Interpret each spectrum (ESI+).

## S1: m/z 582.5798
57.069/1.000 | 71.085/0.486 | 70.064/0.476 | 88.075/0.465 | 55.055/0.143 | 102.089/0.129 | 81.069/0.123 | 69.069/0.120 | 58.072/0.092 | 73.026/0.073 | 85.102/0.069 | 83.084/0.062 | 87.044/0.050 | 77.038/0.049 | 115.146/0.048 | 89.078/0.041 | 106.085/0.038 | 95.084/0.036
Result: Candidate ion formulas, none certain: C37H76NO3+ (76% of fragment height). If right, neutral C37H75NO3, [M+H]+. Assuming C37H76NO3+: peaks explained: 88.075 C4H10NO+, 87.044 C4H7O2+, 85.102 C6H13+, 83.084 C6H11+, 81.069 C6H9+, 77.038 C6H5+, 71.085 C5H11+, 70.064 C4H8N+, 69.069 C5H9+, 57.069 C4H9+, 55.055 C4H7+. Elutes at 2.5 min.

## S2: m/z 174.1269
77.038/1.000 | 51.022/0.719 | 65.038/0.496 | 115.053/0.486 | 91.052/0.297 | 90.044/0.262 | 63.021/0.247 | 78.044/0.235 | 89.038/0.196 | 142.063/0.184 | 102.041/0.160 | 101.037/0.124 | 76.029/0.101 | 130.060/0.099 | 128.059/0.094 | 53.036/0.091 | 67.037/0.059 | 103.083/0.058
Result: Ion formula C12H16N+; adduct and structure open. A better scan would help confirm this. Estimated probability 0.97. Elutes at 2.4 min.
Peaks:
  51.022 C4H3+
  65.038 C5H5+
  77.038 C6H5+ (C6H11N lost)
  89.038 C7H5+ (C5H11N lost)
  101.037 C8H5+ (C4H11N lost)
  115.053 C9H7+ (C3H9N lost)

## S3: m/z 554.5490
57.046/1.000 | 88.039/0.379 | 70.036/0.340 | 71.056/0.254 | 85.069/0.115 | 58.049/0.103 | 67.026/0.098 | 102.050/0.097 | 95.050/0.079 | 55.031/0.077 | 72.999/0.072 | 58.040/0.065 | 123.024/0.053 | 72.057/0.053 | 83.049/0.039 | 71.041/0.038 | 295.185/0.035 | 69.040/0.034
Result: Best ion formula, uncertain: C35H72NO3+. A better scan would help confirm this. Some main peaks are unassigned, so the spectrum may be mixed. Elutes at 2.6 min.

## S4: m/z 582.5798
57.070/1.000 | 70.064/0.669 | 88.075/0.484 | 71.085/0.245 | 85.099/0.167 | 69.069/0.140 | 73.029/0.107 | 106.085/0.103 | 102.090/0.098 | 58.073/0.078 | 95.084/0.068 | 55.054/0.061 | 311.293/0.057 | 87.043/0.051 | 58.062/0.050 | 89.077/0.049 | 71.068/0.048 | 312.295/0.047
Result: Candidate ion formulas, none certain: C37H76NO3+ (81% of fragment height). If right, neutral C37H75NO3, [M+H]+. Assuming C37H76NO3+: fragment formulas: 311.293 C20H39O2+, 106.085 C4H12NO2+, 102.090 C5H12NO+, 95.084 C7H11+, 88.075 C4H10NO+, 87.043 C4H7O2+, 85.099 C6H13+, 73.029 C3H5O2+, 71.085 C5H11+, 70.064 C4H8N+, 69.069 C5H9+, 57.070 C4H9+, 55.054 C4H7+. Elutes at 2.6 min.

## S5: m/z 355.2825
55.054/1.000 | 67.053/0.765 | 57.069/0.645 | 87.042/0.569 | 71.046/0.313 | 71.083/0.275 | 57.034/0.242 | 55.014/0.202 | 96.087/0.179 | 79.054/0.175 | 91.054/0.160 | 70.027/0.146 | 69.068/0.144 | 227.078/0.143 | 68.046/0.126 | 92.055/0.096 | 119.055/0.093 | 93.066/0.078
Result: Best ion formula, uncertain: C21H39O4+. A better scan would help confirm this. Estimated probability 0.79. Elutes at 2.5 min.
Peaks:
  55.054 C4H7+
  57.034 C3H5O+
  57.069 C4H9+
  67.053 C5H7+
  79.054 C6H7+
  91.054 C7H7+

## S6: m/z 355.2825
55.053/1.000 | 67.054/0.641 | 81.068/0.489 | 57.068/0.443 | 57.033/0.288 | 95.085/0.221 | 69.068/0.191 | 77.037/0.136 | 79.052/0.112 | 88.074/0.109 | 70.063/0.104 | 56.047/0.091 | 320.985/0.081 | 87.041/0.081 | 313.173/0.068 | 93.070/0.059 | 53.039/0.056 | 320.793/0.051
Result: Small ions: 93.070 C7H9+, 88.074 C4H10NO+, 70.063 C4H8N+, 69.068 C5H9+, 57.068 C4H9+, 57.033 C3H5O+, 55.053 C4H7+, 53.039 C4H5+. Elutes at 2.4 min.

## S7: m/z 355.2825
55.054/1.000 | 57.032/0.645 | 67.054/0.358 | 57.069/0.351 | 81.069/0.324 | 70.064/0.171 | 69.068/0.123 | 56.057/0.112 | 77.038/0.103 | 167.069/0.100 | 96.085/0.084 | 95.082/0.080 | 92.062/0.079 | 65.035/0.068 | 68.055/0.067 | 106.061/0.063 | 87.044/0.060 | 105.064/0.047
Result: Small ions: 87.044 C4H7O2+, 70.064 C4H8N+, 69.068 C5H9+, 57.069 C4H9+, 57.032 C3H5O+, 55.054 C4H7+. Possible markers: 70.064 (proline immonium). Elutes at 2.4 min.

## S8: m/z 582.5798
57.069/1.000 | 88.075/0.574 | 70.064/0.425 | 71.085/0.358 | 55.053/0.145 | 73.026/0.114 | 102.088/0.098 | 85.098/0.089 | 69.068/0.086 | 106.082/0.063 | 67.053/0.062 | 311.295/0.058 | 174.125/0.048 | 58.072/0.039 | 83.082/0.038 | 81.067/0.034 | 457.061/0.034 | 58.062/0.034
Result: Candidate ion formulas, none certain: C37H76NO3+ (62% of fragment height). If right, neutral C37H75NO3, [M+H]+. Assuming C37H76NO3+: main product ions: 311.295 C20H39O2+, 88.075 C4H10NO+, 71.085 C5H11+, 70.064 C4H8N+, 67.053 C5H7+, 57.069 C4H9+, 55.053 C4H7+. Elutes at 2.4 min.

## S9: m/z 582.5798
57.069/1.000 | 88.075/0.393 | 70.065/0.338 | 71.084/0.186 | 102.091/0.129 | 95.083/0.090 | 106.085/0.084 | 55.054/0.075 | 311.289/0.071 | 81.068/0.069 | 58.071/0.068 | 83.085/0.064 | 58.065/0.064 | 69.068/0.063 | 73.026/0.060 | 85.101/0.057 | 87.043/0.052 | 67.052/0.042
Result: Candidate ion formulas, none certain: C37H76NO3+ (79% of fragment height). If right, neutral C37H75NO3, [M+H]+. Assuming C37H76NO3+: fragment formulas: 106.085 C4H12NO2+, 102.091 C5H12NO+, 88.075 C4H10NO+, 87.043 C4H7O2+, 85.101 C6H13+, 83.085 C6H11+, 81.068 C6H9+, 71.084 C5H11+, 70.065 C4H8N+, 69.068 C5H9+, 67.052 C5H7+, 58.065 C3H8N+, 57.069 C4H9+, 55.054 C4H7+. Elutes at 2.6 min.

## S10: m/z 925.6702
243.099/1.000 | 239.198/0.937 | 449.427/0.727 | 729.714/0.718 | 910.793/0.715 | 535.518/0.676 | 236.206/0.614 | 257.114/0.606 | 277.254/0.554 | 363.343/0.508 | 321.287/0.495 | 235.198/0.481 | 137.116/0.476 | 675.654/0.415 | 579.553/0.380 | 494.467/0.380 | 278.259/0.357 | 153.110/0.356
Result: Unknown. Elutes at 2.5 min.

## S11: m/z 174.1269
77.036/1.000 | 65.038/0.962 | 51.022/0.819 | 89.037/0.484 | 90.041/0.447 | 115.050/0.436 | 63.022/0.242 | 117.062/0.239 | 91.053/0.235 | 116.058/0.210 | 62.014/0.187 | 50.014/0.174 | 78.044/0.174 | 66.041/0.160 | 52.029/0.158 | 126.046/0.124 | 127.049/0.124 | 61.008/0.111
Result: Ion formula C12H16N+; adduct and structure open. A better scan would help confirm this. Some main peaks are unassigned, so the spectrum may be mixed. Elutes at 2.5 min.

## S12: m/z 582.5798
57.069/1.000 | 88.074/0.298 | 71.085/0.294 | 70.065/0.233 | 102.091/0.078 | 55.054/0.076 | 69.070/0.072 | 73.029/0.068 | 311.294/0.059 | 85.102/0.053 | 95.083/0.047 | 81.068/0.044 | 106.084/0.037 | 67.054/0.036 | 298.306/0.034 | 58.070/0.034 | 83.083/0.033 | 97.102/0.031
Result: Candidate ion formulas, none certain: C37H76NO3+ (75% of fragment height). If right, neutral C37H75NO3, [M+H]+. Assuming C37H76NO3+: assigned ions: 311.294 C20H39O2+, 102.091 C5H12NO+, 88.074 C4H10NO+, 85.102 C6H13+, 73.029 C3H5O2+, 71.085 C5H11+, 70.065 C4H8N+, 69.070 C5H9+, 57.069 C4H9+, 55.054 C4H7+. Elutes at 2.6 min.

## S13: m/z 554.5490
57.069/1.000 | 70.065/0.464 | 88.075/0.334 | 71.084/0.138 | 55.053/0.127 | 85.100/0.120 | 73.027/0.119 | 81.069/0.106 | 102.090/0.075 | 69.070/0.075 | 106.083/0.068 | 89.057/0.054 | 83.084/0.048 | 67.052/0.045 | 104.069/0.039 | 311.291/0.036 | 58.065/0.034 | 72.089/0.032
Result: Best ion formula, uncertain: C35H72NO3+. Estimated probability 0.88. Elutes at 2.6 min.
Peaks:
  55.053 C4H7+
  57.069 C4H9+
  69.070 C5H9+
  71.084 C5H11+
  73.027 C3H5O2+
  81.069 C6H9+
  83.084 C6H11+
  85.100 C6H13+

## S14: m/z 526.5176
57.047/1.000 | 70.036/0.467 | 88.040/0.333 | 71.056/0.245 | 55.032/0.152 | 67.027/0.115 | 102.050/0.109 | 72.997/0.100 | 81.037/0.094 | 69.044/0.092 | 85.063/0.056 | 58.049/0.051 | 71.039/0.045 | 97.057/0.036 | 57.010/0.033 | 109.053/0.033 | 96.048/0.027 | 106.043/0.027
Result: Ion formula C33H68NO3+; adduct and structure open. A better scan would help confirm this. Some main peaks are unassigned, so the spectrum may be mixed. Elutes at 2.6 min.

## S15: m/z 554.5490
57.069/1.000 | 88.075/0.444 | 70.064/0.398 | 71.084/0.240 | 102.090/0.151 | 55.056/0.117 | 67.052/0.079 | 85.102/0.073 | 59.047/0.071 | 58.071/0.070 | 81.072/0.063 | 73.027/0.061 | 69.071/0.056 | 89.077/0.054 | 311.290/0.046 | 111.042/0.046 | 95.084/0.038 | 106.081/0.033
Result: Best ion formula, uncertain: C35H72NO3+. Estimated probability 0.88. Elutes at 2.6 min.
Peaks:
  55.056 C4H7+
  57.069 C4H9+
  69.071 C5H9+
  71.084 C5H11+
  73.027 C3H5O2+
  85.102 C6H13+

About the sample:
Sample origin: Antarctic bacteria
Instrument: Agilent QTOF
Medium: IMA
Treatment: sodium nitroprusside (SNP)
Title: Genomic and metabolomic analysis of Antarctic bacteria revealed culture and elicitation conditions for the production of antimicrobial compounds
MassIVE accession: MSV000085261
